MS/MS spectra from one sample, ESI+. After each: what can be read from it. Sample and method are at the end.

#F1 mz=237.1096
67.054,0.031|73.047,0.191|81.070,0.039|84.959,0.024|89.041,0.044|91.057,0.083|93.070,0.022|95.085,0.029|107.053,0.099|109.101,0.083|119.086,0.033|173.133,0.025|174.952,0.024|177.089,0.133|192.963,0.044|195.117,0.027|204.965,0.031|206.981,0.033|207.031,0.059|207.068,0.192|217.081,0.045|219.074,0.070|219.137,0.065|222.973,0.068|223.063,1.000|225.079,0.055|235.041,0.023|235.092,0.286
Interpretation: Likely siloxane background ion. The spectrum may be mixed. RT 9.3 min. Collision energy 32.

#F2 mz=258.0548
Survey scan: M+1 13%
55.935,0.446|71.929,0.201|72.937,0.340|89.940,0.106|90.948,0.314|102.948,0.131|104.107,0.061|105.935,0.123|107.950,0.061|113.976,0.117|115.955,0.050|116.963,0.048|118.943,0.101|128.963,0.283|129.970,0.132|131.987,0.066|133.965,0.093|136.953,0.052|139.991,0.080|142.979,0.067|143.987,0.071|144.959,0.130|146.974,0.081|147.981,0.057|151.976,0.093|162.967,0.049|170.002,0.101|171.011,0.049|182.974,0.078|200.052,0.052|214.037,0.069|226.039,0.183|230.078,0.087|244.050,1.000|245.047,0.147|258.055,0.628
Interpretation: Likely inorganic or metal-containing ion. RT 9.3 min. Collision energy 32.

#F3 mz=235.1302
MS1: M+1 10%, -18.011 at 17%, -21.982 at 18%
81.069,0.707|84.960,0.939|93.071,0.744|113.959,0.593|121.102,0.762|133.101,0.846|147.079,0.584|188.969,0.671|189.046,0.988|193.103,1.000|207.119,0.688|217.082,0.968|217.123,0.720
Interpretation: Best ion formula, uncertain: C12H20NaO3+. This scan alone may not settle the call. RT 9.3 min. Collision energy 32.

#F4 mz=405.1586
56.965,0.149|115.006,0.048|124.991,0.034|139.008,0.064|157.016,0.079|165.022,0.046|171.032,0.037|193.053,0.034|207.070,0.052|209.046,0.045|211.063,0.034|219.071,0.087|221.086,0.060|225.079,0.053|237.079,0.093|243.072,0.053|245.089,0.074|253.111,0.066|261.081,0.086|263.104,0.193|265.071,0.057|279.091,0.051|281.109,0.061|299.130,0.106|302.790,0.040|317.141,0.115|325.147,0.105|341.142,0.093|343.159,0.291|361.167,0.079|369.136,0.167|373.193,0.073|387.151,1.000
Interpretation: Likely metal adduct ion. The spectrum may be mixed. RT 9.3 min. Collision energy 32.

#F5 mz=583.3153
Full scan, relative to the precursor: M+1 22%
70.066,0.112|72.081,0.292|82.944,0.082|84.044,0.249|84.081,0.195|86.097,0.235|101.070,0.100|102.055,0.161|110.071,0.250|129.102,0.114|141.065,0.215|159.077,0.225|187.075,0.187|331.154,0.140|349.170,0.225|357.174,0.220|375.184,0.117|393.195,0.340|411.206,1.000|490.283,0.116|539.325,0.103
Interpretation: Losses from the precursor: CO2 to 539.325. By mass alone: 159.077 C6H11N2O3+, 129.102 C6H13N2O+, 110.071 C5H8N3+, 102.055 C4H8NO2+, 86.097 C5H12N+, 84.081 C5H10N+, 84.044 C4H6NO+, 72.081 C4H10N+, 70.066 C4H8N+. Often a marker: 110.071 (histidine immonium), 86.097 (leucine or isoleucine immonium), 84.081 (lysine or pipecolate immonium); isomers are possible. RT 9.3 min. Collision energy 32.

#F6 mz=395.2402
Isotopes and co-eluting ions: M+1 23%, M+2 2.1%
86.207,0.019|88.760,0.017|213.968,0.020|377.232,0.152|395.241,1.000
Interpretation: Composition C20H36NaO6+; not identified further. This scan alone may not settle the call. RT 9.3 min. Collision energy 32.

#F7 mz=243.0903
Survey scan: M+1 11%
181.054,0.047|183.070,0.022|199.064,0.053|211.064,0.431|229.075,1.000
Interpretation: Likely metal adduct ion. RT 9.3 min. Collision energy 32.

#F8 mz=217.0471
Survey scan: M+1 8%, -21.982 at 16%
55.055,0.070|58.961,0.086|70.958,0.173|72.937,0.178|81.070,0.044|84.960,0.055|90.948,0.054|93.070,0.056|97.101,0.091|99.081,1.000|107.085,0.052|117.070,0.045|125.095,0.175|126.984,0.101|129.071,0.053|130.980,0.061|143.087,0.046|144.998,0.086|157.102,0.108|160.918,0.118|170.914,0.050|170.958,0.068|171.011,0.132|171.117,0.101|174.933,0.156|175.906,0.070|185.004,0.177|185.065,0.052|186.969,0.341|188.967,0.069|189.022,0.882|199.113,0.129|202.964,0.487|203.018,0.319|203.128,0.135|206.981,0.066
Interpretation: Best ion formula, uncertain: C10H10NaO4+. This ion alone may not settle the call. Some main peaks are unassigned, so the spectrum may be mixed. RT 9.3 min. Collision energy 32.

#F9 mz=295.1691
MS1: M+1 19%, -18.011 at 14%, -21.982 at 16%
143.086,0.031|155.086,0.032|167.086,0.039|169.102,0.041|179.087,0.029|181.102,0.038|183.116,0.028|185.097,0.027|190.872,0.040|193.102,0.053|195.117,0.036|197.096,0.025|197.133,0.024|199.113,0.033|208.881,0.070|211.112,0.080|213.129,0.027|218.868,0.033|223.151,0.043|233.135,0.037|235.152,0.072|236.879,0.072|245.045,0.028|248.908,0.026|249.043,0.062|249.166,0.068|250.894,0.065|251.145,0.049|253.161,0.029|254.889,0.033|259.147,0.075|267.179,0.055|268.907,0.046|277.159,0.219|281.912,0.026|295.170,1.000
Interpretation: Composition C20H23O2+; not identified further. Possibly formed in the source. RT 9.3 min. Collision energy 32.

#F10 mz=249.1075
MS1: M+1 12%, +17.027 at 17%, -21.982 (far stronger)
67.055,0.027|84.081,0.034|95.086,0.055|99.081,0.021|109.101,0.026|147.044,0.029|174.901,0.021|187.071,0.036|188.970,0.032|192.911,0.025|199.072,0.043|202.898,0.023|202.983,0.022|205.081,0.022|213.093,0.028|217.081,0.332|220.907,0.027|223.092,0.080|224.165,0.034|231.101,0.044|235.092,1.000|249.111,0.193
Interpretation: Losses from the precursor: CH4O to 217.081. By mass alone: 95.086 C7H11+. RT 9.3 min. Collision energy 32.

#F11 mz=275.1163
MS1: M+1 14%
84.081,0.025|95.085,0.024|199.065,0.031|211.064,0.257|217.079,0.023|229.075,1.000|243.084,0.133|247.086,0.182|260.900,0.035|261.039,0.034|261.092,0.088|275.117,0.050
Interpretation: Likely metal adduct ion. RT 9.3 min. Collision energy 32.

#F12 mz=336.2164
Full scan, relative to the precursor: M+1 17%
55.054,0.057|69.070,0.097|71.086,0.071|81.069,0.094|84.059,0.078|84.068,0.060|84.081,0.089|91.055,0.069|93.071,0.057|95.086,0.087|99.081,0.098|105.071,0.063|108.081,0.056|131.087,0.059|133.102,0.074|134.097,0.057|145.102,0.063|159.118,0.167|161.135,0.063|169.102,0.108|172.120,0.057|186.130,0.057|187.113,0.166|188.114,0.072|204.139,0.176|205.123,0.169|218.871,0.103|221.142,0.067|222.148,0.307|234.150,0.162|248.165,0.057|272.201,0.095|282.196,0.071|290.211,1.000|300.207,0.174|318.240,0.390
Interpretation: Best ion formula, uncertain: C19H30NO4+. RT 9.3 min. Collision energy 32.

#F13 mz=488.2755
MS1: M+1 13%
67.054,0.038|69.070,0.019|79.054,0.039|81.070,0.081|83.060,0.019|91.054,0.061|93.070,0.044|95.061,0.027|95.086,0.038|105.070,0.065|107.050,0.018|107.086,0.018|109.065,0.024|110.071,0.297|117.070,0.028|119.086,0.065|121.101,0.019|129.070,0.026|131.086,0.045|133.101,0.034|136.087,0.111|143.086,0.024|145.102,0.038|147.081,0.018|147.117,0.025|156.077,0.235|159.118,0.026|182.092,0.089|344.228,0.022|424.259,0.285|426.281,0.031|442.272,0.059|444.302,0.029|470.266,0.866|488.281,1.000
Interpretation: Ranked ion formulas (unconfirmed): C26H38N3O6+ 0.89. If right, neutral C26H37N3O6, [M+H]+. If C26H38N3O6+: fragment formulas: 470.266 C26H36N3O5+, 424.259 C25H34N3O3+, 182.092 C8H12N3O2+, 156.077 C6H10N3O2+, 145.102 C11H13+, 136.087 C7H10N3+, 131.086 C10H11+, 119.086 C9H11+, 110.071 C5H8N3+, 105.070 C8H9+, 95.086 C7H11+, 93.070 C7H9+, 91.054 C7H7+, 81.070 C6H9+, 79.054 C6H7+, 67.054 C5H7+. Losses from the precursor: H2O to 470.266, CH2O2 + H2O to 424.259. RT 9.3 min. Collision energy 32.

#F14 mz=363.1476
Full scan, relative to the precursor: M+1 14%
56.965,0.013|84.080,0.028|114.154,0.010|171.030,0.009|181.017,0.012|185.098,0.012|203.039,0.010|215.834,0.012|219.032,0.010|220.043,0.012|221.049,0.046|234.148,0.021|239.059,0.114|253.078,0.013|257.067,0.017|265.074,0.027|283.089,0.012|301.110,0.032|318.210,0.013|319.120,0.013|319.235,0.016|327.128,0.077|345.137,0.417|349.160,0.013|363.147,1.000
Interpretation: Losses from the precursor: H2O to 345.137, 2 H2O to 327.128. By mass alone: 84.080 C5H10N+. RT 9.3 min. Collision energy 32.

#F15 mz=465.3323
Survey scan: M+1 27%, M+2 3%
81.070,0.008|84.081,0.037 "C5H10N+"|86.096,0.014|138.090,0.011|184.096,0.009|222.150,0.014|230.838,0.007|236.167,0.008|302.801,0.009|306.207,0.012|318.241,0.014|336.254,0.080 "C20H34NO3+"|402.306,0.012|420.310,0.368 "C25H42NO4+"|421.340,0.010|447.304,0.016|465.332,1.000 "C26H45N2O5+ precursor"
Interpretation: Best ion formula, uncertain: C26H45N2O5+. RT 9.3 min. Collision energy 32.

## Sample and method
Species: Homo sapiens
MS platform: Thermo Q Exactive HF-X Orbitrap
Study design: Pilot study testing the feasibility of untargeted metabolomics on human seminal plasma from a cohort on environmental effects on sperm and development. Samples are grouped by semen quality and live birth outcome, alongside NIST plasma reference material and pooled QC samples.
Clinical group: normal semen quality
Birth outcome: Live birth
Material: seminal plasma
Run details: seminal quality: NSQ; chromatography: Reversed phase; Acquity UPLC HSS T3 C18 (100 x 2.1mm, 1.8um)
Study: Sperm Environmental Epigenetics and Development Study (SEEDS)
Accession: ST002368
